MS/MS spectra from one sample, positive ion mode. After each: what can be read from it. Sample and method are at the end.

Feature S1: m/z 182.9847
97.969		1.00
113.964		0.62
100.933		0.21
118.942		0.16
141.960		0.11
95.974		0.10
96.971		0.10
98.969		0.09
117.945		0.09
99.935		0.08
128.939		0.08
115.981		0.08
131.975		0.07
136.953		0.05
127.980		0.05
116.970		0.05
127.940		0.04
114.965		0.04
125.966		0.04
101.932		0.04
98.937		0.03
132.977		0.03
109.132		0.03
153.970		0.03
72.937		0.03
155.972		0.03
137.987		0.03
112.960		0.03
Likely inorganic or metal-containing ion. Observed at 15 s.

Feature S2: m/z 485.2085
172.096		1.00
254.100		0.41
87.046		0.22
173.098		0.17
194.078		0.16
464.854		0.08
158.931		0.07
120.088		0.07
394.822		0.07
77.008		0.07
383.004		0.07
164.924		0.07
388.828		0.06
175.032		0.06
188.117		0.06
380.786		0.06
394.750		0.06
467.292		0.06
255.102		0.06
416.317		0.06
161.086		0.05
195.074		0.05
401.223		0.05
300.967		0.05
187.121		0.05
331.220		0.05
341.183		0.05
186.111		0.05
Tentative composition C20H34N2NaO10+. This scan alone may not settle the call. Observed at 171 s.
Assigned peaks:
175.032 C3H8N2NaO5+
186.111 C7H17NNaO3+
187.121 C10H16N2Na+
194.078 C8H13NNaO3+
195.074 C7H12N2NaO3+
254.100 C10H17NNaO5+
401.223 C17H34N2NaO7+ loss of C3O3
Structure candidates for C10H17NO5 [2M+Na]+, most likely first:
2-[acetyl(2-acetyloxyethyl)amino]ethyl acetate, CC(=O)OCCN(CCOC(C)=O)C(C)=O: 30%
none of these: 70%

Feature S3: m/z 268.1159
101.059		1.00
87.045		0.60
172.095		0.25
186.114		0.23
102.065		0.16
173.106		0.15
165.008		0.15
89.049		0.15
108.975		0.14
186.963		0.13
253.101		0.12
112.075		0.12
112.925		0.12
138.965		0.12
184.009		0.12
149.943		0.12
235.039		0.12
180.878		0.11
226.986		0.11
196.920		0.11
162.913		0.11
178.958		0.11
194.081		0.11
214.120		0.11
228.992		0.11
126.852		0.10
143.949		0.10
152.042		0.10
Low-mass fragments fit 87.045 C4H7O2+. Tentative formulas, best first: C13H18NO5+ 0.08. Observed at 187 s.

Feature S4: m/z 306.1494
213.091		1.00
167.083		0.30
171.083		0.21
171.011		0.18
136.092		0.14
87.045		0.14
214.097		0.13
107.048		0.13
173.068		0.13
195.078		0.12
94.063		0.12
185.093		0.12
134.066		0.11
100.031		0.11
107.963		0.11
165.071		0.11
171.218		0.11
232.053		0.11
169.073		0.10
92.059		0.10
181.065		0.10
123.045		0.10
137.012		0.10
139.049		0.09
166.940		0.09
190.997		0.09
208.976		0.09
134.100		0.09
Low-mass fragments fit 123.045 C7H7O2+, 87.045 C4H7O2+. Observed at 270 s.

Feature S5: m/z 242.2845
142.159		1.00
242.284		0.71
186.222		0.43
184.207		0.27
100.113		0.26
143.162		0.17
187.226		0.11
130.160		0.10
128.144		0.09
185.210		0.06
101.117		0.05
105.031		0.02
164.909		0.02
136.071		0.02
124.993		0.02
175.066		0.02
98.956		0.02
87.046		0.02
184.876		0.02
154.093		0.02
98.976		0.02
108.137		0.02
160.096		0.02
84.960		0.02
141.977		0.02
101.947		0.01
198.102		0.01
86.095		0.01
[M]+ of C16H36N; best candidate, uncertain: Tetrabutylammonium, CCCC[N+](CCCC)(CCCC)CCCC. Class: Organonitrogen compounds. Observed at 283 s.
Assigned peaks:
100.113 C6H14N+
128.144 C8H18N+
130.160 C8H20N+
142.159 C9H20N+
184.207 C12H26N+ loss of C4H10
186.222 C12H28N+ loss of C4H8
242.284 C16H36N+ (precursor)
Structure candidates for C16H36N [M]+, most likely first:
Tetrabutylammonium, CCCC[N+](CCCC)(CCCC)CCCC: 60%
none of these: 40%

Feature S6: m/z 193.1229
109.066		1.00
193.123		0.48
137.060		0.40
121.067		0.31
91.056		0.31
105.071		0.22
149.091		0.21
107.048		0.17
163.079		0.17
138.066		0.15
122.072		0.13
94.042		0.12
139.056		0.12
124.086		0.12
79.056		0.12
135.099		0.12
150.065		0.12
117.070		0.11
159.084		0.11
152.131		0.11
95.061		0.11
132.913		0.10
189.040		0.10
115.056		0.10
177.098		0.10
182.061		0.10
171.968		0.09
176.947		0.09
Likely formula C12H16O2 ([M+H]+, ion C12H17O2+). Observed at 331 s.
Assigned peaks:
91.056 C7H7+
105.071 C8H9+ loss of C4H8O2
107.048 C7H7O+ loss of C5H10O
109.066 C7H9O+ loss of C5H8O
117.070 C9H9+ loss of C3H8O2
137.060 C8H9O2+ loss of C4H8
193.123 C12H17O2+ (precursor)
Structure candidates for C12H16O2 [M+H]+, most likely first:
6-[(E)-Hept-1-enyl]-alpha-pyrone, CCCCCC=Cc1cccc(=O)o1: 19%
Thymol acetate, CC(=O)Oc1cc(C)ccc1C(C)C: 4%
none of these: 77%

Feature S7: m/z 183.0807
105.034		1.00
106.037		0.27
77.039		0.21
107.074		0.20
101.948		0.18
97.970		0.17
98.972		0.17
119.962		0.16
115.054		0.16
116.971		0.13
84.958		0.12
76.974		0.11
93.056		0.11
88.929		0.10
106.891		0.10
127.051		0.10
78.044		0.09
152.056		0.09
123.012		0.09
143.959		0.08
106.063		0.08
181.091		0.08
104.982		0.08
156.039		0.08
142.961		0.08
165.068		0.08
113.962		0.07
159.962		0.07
Likely formula C13H10O ([M+H]+, ion C13H11O+). Much of the strong signal is not assigned to this ion. Observed at 339 s.

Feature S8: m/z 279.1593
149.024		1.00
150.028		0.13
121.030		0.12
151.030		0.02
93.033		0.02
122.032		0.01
Likely formula C16H22O4 ([M+H]+, ion C16H23O4+). Observed at 375 s.
Assigned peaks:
149.024 C8H5O3+
Structure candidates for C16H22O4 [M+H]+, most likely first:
Dibutyl phthalate, CCCCOC(=O)c1ccccc1C(=O)OCCCC: 30%
Diisobutyl phthalate, CC(C)COC(=O)c1ccccc1C(=O)OCC(C)C: 15%
MEHP, CCCCC(CC)COC(=O)c1ccccc1C(=O)O: 3%
none of these: 52%

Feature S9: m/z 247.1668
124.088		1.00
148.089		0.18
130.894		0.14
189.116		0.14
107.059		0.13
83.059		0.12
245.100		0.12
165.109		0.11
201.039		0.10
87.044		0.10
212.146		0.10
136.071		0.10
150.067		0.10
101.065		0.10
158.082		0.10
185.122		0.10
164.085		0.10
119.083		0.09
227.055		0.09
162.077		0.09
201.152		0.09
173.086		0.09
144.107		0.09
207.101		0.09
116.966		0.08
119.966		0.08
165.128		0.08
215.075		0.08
Tentative composition C12H19N6+. The call may need more than this one scan. Observed at 375 s.
Assigned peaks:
83.059 C4H7N2+
124.088 C6H10N3+
162.077 C7H8N5+ loss of C5H11N

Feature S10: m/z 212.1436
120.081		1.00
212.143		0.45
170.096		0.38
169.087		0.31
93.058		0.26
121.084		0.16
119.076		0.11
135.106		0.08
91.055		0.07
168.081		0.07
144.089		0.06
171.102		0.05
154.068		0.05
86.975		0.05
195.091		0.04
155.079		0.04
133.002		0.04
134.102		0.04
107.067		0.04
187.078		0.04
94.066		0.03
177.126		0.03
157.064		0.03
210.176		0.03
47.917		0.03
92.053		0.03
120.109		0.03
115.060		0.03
Likely formula C15H17N ([M+H]+, ion C15H18N+). This scan alone may not settle the call. Observed at 381 s.
Assigned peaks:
91.055 C7H7+
120.081 C8H10N+ loss of C7H8
168.081 C12H10N+ loss of C3H8
170.096 C12H12N+ loss of C3H6
212.143 C15H18N+ (precursor)
Structure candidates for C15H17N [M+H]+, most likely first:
N-phenyl-4-propan-2-ylaniline, CC(C)c1ccc(Nc2ccccc2)cc1: 16%
none of these: 84%

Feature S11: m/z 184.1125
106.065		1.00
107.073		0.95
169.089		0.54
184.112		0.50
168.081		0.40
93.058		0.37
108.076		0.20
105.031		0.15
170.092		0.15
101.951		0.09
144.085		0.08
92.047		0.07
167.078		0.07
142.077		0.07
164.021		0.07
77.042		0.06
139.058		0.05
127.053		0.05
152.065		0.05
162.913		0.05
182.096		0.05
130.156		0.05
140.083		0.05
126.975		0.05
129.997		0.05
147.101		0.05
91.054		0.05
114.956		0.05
Likely formula C13H13N ([M+H]+, ion C13H14N+). This scan alone may not settle the call. Observed at 387 s.
Assigned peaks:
91.054 C7H7+ loss of C6H7N
106.065 C7H8N+ loss of C6H6
127.053 C10H7+ loss of C3H7N
168.081 C12H10N+ loss of CH4
184.112 C13H14N+ (precursor)
Structure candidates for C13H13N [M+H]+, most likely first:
3-Methyl-N-phenylaniline, Cc1cccc(Nc2ccccc2)c1: 26%
N-Methyldiphenylamine, CN(c1ccccc1)c1ccccc1: 4%
4-methyl-N-phenylaniline, Cc1ccc(Nc2ccccc2)cc1: 3%
none of these: 67%

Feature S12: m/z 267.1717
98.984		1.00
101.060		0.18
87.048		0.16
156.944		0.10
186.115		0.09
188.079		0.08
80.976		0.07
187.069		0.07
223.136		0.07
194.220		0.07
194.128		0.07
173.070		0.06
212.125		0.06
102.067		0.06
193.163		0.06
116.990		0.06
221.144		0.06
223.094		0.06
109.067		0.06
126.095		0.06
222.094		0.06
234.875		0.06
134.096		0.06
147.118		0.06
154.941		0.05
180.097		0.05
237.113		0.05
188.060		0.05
Likely formula C12H27O4P ([M+H]+, ion C12H28O4P+). Observed at 394 s.
Assigned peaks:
98.984 H4O4P+
147.118 C11H15+

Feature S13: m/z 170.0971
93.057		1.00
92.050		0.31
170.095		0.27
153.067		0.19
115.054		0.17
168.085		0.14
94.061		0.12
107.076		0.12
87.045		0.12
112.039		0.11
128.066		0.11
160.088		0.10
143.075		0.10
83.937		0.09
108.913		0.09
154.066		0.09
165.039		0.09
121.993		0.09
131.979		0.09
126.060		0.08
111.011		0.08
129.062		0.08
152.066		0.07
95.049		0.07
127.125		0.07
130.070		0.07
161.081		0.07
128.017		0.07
Tentative composition C12H12N+. Observed at 395 s.
Assigned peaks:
92.050 C6H6N+ loss of C6H6
115.054 C9H7+ loss of C3H5N
154.066 C11H8N+ loss of CH4
170.095 C12H12N+ (precursor)

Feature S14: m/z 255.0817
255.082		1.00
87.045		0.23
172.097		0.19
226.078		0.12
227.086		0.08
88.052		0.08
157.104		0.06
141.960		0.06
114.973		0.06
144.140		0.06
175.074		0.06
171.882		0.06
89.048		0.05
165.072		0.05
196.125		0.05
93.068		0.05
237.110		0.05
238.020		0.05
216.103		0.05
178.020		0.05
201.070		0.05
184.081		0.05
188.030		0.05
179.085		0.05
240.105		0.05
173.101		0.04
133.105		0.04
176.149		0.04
Neutral losses: CO to 227.086. Low-mass fragments fit 87.045 C4H7O2+. Observed at 410 s.

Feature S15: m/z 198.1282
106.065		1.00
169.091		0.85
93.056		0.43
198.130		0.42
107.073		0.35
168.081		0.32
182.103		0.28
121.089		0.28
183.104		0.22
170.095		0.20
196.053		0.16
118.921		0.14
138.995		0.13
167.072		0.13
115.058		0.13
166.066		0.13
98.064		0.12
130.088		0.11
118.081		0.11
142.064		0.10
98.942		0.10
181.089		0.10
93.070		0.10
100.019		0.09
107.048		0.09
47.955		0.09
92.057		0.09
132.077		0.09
Likely formula C14H15N ([M+H]+, ion C14H16N+). Observed at 411 s.

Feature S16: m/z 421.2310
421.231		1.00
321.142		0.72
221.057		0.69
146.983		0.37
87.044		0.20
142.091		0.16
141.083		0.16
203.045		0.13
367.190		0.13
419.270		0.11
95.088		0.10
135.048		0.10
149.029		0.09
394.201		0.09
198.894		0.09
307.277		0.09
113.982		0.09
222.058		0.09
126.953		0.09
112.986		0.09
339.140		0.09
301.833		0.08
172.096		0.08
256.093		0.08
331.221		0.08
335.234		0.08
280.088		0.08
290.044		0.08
[M+Na]+ of C18H39O7P; best candidate, uncertain: Tri(butoxyethyl)phosphate, CCCCOCCOP(=O)(OCCOCCCC)OCCOCCCC. Observed at 412 s.

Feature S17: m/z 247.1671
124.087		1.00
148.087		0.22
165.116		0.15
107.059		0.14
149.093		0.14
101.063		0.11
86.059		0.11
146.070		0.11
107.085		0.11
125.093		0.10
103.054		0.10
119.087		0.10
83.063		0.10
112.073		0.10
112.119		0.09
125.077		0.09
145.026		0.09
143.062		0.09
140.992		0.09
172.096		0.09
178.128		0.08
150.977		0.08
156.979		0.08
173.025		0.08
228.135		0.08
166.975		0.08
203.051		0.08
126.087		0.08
Tentative composition C12H19N6+. The call may need more than this one scan. Observed at 414 s.
Assigned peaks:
103.054 C8H7+
107.059 C6H7N2+
107.085 C8H11+
124.087 C6H10N3+
146.070 C8H8N3+
148.087 C8H10N3+ loss of C4H9N3

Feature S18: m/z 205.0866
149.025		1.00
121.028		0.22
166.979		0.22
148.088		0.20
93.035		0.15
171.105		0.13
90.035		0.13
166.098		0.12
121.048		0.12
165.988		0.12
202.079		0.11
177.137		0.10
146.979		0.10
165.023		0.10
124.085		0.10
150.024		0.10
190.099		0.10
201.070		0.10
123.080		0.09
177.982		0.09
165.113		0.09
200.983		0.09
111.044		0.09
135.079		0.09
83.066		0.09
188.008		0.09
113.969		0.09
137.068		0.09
Neutral losses: C4H8 to 149.025. Tentative formulas, best first: C12H13O3+ 0.78. Assuming C12H13O3+: main product ions: 149.025 C8H5O3+, 123.080 C8H11O+, 121.028 C7H5O2+, 111.044 C6H7O2+, 93.035 C6H5O+. Observed at 428 s.

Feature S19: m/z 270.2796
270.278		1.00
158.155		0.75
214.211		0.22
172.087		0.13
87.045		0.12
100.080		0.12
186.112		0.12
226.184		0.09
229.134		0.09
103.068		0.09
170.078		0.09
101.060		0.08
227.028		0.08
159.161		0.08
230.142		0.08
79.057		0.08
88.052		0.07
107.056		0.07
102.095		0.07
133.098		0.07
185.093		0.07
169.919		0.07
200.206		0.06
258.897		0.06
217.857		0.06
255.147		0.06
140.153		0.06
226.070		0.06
Tentative composition C17H36NO+. Observed at 448 s.

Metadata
Mass spectrometer: maXis
Run type: blank
Method: C18 column, positive mode, maXis
Data set: 2015 10 05 BacilliInteractions
Accession: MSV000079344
